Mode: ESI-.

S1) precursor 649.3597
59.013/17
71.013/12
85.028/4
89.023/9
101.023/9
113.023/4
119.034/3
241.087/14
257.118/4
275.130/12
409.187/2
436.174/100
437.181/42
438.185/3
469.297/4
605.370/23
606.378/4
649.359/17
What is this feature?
Best ion formula, uncertain: C35H53O11-. Energy setting: 27.5.
Annotated peaks: m/z 241.087 C15H13O3- | m/z 275.130 C16H19O4- | m/z 436.174 C22H28O9-• | m/z 605.370 C34H53O9- (CO2 lost) | m/z 649.359 precursor

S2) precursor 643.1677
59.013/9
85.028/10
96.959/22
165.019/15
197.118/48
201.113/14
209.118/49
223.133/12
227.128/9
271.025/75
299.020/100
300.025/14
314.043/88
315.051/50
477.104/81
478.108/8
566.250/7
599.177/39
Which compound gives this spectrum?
Best ion formula, uncertain: C31H31O15-. Energy setting: 27.5.
Annotated peaks: m/z 314.043 C16H10O7-• | m/z 477.104 C22H21O12- | m/z 599.177 C30H31O13- (CO2 lost)

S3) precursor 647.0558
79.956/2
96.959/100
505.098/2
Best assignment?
Reads as inorganic or metal-containing ion. Energy setting: 27.5.

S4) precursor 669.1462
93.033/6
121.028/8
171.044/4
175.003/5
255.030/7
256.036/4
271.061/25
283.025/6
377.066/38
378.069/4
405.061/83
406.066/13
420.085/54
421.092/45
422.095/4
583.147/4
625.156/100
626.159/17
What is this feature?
Best ion formula, uncertain: C32H29O16-. Energy setting: 27.5.

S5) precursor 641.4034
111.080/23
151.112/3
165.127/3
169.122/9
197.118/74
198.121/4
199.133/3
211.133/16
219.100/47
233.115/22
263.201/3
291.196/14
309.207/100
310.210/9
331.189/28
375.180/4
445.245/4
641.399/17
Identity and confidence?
Unknown. Energy setting: 27.5.

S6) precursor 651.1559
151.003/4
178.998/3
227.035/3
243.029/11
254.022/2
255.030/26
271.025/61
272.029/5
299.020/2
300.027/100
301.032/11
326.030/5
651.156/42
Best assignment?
Likely formula C29H32O17 ([M-H]-, ion C29H31O17-). Energy setting: 27.5.

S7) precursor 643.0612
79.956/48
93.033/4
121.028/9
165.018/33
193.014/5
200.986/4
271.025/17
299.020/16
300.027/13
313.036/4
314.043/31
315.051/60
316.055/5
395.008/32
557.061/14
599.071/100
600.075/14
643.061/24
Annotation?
Likely formula C25H24O18S ([M-H]-, ion C25H23O18S-). Energy setting: 27.5.
Annotated peaks: m/z 193.014 C9H5O5- | m/z 313.036 C16H9O7- | m/z 314.043 C16H10O7-• | m/z 395.008 C16H11O10S- | m/z 557.061 C22H21O15S- (C3H2O3 lost) | m/z 599.071 C24H23O16S- (CO2 lost) | m/z 643.061 precursor

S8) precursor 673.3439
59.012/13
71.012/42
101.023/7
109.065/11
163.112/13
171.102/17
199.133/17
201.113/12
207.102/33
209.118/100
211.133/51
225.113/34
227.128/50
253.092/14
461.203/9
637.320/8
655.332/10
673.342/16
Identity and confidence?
Not annotated. Energy setting: 27.5.

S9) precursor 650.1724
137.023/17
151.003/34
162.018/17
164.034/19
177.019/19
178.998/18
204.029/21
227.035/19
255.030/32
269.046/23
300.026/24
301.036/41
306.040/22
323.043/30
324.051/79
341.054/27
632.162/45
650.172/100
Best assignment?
Likely formula C29H33NO16 ([M-H]-, ion C29H32NO16-). Energy setting: 27.5.

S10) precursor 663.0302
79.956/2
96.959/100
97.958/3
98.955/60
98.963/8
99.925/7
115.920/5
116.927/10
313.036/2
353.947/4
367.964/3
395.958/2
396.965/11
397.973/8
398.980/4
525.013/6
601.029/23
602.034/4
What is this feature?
Reads as inorganic or metal-containing ion. Energy setting: 27.5.

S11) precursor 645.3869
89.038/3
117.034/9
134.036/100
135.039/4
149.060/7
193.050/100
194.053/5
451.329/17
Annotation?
Ranked ion formulas (unconfirmed): C34H53N4O8- 0.11. Energy setting: 27.5.

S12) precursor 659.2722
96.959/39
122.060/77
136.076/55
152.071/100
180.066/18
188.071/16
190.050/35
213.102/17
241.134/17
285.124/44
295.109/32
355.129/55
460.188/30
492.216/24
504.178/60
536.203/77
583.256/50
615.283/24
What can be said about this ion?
Likely formula C35H40N4O9 ([M-H]-, ion C35H39N4O9-). Likely class: Tetrapyrroles and derivatives. Energy setting: 27.5.
Annotated peaks: m/z 122.060 C5H6N4-• | m/z 136.076 C6H8N4-• | m/z 152.071 C6H8N4O-• | m/z 180.066 C7H8N4O2-• | m/z 188.071 C9H8N4O-• | m/z 190.050 C8H6N4O2-• | m/z 285.124 C16H17N2O3- | m/z 295.109 C17H15N2O3- | m/z 355.129 C16H21NO8-• | m/z 460.188 C26H26N3O5- | m/z 492.216 C27H30N3O6- | m/z 504.178 C27H26N3O7- | m/z 583.256 C33H35N4O6- (C2H4O3 lost) | m/z 615.283 C34H39N4O7- (CO2 lost)

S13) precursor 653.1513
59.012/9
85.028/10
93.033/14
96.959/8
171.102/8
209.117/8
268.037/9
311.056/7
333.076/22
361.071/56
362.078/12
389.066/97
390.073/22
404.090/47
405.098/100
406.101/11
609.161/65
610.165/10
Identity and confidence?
Likely formula C32H30O15 ([M-H]-, ion C32H29O15-). Energy setting: 27.5.

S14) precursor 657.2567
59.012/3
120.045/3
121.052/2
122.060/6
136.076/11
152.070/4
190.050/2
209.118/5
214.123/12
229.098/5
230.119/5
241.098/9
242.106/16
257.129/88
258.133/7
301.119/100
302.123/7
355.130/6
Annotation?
Best ion formula, uncertain: C35H37N4O9-. Energy setting: 27.5.

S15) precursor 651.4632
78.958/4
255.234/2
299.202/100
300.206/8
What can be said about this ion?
Best ion formula, uncertain: C41H63O6-. Energy setting: 27.5.
Annotated peaks: m/z 299.202 C20H27O2-

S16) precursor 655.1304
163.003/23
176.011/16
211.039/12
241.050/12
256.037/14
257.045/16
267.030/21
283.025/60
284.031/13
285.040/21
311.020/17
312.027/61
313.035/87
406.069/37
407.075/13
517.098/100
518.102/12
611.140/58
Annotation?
Likely formula C31H28O16 ([M-H]-, ion C31H27O16-). Energy setting: 27.5.

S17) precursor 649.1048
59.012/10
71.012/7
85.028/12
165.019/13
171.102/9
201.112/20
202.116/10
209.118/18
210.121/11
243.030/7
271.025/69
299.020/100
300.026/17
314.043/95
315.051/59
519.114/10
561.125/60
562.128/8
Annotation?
Likely formula C28H26O18 ([M-H]-, ion C28H25O18-). Energy setting: 27.5.
Annotated peaks: m/z 171.102 C9H15O3- | m/z 243.030 C13H7O5- | m/z 314.043 C16H10O7-• | m/z 519.114 C24H23O13- | m/z 561.125 C26H25O14- (C2O4 lost)

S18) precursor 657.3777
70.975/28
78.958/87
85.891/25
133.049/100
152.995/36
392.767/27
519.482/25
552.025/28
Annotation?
Best ion formula, uncertain: C34H58O10P-. Energy setting: 27.5.

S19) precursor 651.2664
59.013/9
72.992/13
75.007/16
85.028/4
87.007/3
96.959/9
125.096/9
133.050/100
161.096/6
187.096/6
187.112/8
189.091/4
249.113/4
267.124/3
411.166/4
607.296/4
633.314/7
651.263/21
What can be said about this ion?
Ranked ion formulas (unconfirmed): C33H39N4O10- 0.13. Energy setting: 27.5.

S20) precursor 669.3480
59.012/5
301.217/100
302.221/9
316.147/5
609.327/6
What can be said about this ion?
Best ion formula, uncertain: C34H53O13-. Energy setting: 27.5.

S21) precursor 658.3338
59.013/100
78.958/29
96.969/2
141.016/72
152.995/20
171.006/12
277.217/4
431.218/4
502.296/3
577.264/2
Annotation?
Ranked ion formulas (unconfirmed): C34H48N3O10- 0.21. Energy setting: 27.5.

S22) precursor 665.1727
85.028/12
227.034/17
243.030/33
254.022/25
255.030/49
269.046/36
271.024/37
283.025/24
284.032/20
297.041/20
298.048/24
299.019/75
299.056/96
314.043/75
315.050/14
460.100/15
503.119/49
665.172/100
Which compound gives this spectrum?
Likely formula C30H34O17 ([M-H]-, ion C30H33O17-). Energy setting: 27.5.

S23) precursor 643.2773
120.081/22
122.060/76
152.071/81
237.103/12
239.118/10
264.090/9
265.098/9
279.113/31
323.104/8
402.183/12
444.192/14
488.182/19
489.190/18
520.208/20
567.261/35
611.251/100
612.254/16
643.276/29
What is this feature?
Likely formula C35H40N4O8 ([M-H]-, ion C35H39N4O8-). Energy setting: 27.5.

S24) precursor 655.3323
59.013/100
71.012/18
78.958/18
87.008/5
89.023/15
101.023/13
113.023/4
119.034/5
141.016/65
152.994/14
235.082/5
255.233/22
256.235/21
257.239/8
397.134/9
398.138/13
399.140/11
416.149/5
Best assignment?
Best ion formula, uncertain: C33H51O13-. This spectrum alone may not be enough to confirm it. Energy setting: 27.5.

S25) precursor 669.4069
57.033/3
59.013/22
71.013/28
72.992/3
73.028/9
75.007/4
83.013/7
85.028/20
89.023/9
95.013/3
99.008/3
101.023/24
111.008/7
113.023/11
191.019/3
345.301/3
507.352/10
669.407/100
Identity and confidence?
Ranked ion formulas (unconfirmed): C33H57N4O10- 0.08. Energy setting: 27.5.

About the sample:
Organism listed for the study: Cucurbita moschata
Mass spectrometer: Q Exactive
Project: Reference metabolome of Cucurbita moschata, several tissues, redundant spectra removed
